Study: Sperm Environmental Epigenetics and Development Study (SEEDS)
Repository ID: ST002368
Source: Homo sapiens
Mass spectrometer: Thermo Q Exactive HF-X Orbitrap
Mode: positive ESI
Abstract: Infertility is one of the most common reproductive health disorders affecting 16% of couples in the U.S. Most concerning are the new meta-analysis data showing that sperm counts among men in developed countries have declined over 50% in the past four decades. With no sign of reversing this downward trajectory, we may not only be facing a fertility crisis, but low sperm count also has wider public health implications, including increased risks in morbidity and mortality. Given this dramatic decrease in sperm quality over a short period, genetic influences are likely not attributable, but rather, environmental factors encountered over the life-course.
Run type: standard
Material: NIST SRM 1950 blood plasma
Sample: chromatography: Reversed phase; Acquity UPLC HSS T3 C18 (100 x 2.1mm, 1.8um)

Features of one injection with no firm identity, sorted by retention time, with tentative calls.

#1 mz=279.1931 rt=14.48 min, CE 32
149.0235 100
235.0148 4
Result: Ion formula C15H28NaO3+; adduct and structure open. This ion alone may not settle the call. The spectrum may be mixed.

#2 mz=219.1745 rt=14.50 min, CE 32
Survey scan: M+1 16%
57.0703 1 C4H9+ (loss of C11H14O)
84.9599 1
99.0806 1 C6H11O+ (loss of C9H12)
116.9843 1
119.0864 1 C9H11+ (loss of C6H12O)
121.1012 1 C9H13+ (loss of C6H10O)
133.1019 1 C10H13+ (loss of C5H10O)
143.0001 1
158.9948 2
161.0109 4
161.1324 1 C12H17+ (loss of C3H6O)
173.0111 4
173.0484 1
187.0021 1
191.0591 1
203.1432 15 C14H19O+ (loss of CH4)
205.0108 2
219.1747 100 C15H23O+ (precursor)
Result: Likely formula C15H22O ([M+H]+, ion C15H23O+). Confidence 0.85.

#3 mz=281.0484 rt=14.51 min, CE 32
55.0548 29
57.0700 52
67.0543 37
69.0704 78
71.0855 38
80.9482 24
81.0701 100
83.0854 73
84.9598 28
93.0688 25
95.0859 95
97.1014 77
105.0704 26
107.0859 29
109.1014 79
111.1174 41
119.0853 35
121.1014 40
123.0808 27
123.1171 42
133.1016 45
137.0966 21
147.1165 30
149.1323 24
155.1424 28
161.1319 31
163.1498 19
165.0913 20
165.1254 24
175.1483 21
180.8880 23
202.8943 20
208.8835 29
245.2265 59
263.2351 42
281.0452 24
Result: Low-mass fragments fit 123.0808 C8H11O+, 119.0853 C9H11+, 107.0859 C8H11+, 105.0704 C8H9+, 95.0859 C7H11+, 81.0701 C6H9+, 71.0855 C5H11+, 69.0704 C5H9+, 67.0543 C5H7+, 57.0700 C4H9+, 55.0548 C4H7+. The spectrum may be mixed.

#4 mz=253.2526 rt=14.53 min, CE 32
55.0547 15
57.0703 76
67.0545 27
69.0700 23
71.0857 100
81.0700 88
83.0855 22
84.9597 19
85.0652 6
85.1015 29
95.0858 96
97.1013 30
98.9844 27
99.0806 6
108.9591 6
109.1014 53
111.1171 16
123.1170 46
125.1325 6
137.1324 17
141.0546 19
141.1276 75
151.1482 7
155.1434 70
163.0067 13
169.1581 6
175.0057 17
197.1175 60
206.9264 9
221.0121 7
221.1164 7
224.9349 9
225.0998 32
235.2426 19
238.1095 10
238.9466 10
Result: Formula candidates: C17H33O+, score 0.95. If C17H33O+: fragments: 235.2426 C17H31+, 169.1581 C11H21O+, 155.1434 C10H19O+, 151.1482 C11H19+, 141.1276 C9H17O+, 137.1324 C10H17+, 125.1325 C9H17+, 123.1170 C9H15+, 111.1171 C8H15+, 109.1014 C8H13+, 99.0806 C6H11O+, 97.1013 C7H13+, 95.0858 C7H11+, 85.1015 C6H13+, 85.0652 C5H9O+, 83.0855 C6H11+, 81.0700 C6H9+, 71.0857 C5H11+, 69.0700 C5H9+, 67.0545 C5H7+, 57.0703 C4H9+, 55.0547 C4H7+. The spectrum may be mixed.

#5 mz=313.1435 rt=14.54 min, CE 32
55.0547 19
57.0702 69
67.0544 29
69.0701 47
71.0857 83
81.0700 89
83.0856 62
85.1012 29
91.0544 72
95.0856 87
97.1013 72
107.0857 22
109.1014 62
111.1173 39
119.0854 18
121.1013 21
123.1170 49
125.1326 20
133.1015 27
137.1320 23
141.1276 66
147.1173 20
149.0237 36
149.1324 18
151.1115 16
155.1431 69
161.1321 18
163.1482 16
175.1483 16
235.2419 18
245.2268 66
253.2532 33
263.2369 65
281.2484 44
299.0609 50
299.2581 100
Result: Low-mass fragments fit 161.1321 C12H17+, 155.1431 C10H19O+, 151.1115 C10H15O+, 149.1324 C11H17+, 147.1173 C11H15+, 141.1276 C9H17O+, 133.1015 C10H13+, 125.1326 C9H17+, 123.1170 C9H15+, 121.1013 C9H13+, 119.0854 C9H11+, 111.1173 C8H15+, 109.1014 C8H13+, 107.0857 C8H11+, 97.1013 C7H13+, 95.0856 C7H11+, 91.0544 C7H7+, 85.1012 C6H13+, 83.0856 C6H11+, 81.0700 C6H9+, 71.0857 C5H11+, 69.0701 C5H9+, 67.0544 C5H7+, 57.0702 C4H9+, 55.0547 C4H7+. Possible markers: 91.0544 (benzyl or tropylium). The spectrum may be mixed.

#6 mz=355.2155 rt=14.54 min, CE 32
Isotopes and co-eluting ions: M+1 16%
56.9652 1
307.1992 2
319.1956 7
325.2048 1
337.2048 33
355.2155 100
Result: Formula candidates: C19H32ClN2O2+, score 0.90. If right, neutral C19H31ClN2O2, [M+H]+. If C19H32ClN2O2+: fragments: 337.2048 C19H30ClN2O+, 325.2048 C18H30ClN2O+. Losses from the precursor: H2O to 337.2048, 2 H2O to 319.1956.

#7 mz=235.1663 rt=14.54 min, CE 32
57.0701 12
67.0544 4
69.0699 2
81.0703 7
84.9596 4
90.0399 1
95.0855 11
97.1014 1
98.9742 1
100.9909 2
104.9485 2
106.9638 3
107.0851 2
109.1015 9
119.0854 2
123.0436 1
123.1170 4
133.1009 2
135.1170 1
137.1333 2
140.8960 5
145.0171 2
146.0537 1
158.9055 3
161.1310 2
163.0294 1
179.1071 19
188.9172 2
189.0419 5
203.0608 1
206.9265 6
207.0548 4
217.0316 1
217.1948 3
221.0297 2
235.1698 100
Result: Low-mass fragments fit 123.1170 C9H15+, 109.1015 C8H13+, 97.1014 C7H13+, 95.0855 C7H11+, 81.0703 C6H9+, 69.0699 C5H9+, 67.0544 C5H7+, 57.0701 C4H9+. The spectrum may be mixed.

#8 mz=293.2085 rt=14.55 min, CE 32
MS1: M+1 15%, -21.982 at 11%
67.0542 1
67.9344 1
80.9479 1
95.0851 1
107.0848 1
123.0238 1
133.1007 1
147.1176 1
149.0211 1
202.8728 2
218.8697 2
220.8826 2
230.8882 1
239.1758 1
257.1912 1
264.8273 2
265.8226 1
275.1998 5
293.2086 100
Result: Reads as inorganic or metal-containing ion. A better scan would help confirm this. Confidence 0.78.

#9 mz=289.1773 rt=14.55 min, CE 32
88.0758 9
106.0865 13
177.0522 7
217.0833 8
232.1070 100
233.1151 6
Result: Low-mass fragments fit 106.0865 C4H12NO2+, 88.0758 C4H10NO+. The spectrum may be mixed.

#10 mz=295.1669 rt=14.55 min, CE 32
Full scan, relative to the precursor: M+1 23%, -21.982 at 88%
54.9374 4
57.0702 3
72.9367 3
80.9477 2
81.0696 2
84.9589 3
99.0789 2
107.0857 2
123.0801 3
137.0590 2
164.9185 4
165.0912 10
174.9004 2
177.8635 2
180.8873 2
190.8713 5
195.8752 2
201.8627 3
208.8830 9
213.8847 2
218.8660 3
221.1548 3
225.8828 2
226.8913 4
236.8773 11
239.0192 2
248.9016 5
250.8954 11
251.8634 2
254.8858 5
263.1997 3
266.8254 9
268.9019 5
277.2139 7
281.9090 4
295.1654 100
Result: Ion formula C18H24NaO2+; adduct and structure open. This ion alone may not settle the call.

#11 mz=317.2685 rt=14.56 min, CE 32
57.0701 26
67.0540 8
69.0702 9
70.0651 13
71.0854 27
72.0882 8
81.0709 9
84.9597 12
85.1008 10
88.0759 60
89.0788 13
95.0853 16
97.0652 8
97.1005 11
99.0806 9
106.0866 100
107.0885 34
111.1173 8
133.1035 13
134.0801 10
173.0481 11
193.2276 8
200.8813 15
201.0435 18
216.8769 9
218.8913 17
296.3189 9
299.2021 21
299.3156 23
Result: Low-mass fragments fit 111.1173 C8H15+, 106.0866 C4H12NO2+, 99.0806 C6H11O+, 97.0652 C6H9O+, 95.0853 C7H11+, 88.0759 C4H10NO+, 85.1008 C6H13+, 71.0854 C5H11+, 70.0651 C4H8N+, 69.0702 C5H9+, 67.0540 C5H7+, 57.0701 C4H9+. The spectrum may be mixed.

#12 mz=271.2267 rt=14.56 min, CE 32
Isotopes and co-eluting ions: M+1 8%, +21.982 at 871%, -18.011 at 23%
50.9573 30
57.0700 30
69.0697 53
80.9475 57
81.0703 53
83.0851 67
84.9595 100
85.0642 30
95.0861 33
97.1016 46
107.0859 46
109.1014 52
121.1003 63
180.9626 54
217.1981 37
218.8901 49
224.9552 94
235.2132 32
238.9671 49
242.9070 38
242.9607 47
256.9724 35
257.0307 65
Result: Ion formula C16H31O3+; adduct and structure open. May be an in-source fragment.

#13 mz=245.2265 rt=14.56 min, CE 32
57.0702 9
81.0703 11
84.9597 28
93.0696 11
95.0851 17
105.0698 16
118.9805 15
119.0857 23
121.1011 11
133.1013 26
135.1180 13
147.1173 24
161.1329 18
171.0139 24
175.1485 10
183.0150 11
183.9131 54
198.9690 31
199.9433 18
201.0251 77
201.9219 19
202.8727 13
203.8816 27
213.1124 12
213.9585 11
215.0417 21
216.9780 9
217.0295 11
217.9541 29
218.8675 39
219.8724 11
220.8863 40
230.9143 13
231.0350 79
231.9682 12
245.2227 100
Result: Low-mass fragments fit 161.1329 C12H17+, 147.1173 C11H15+, 133.1013 C10H13+, 121.1011 C9H13+, 119.0857 C9H11+, 105.0698 C8H9+, 95.0851 C7H11+, 93.0696 C7H9+, 81.0703 C6H9+, 57.0702 C4H9+. The spectrum may be mixed.

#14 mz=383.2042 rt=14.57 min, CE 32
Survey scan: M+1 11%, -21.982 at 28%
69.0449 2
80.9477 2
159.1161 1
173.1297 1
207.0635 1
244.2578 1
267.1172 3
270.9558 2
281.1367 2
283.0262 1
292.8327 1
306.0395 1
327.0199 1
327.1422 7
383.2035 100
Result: Tentatively Tributyl citrate, CCCCOC(=O)CC(O)(CC(=O)OCCCC)C(=O)OCCCC (C18H32O7, [M+Na]+).

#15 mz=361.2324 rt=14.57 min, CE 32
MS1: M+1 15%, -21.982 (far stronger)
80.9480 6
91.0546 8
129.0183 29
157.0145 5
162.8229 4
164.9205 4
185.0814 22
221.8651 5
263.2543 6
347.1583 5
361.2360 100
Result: Low-mass fragments fit 129.0183 C5H5O4+, 91.0546 C7H7+. Possible markers: 91.0546 (benzyl or tropylium).
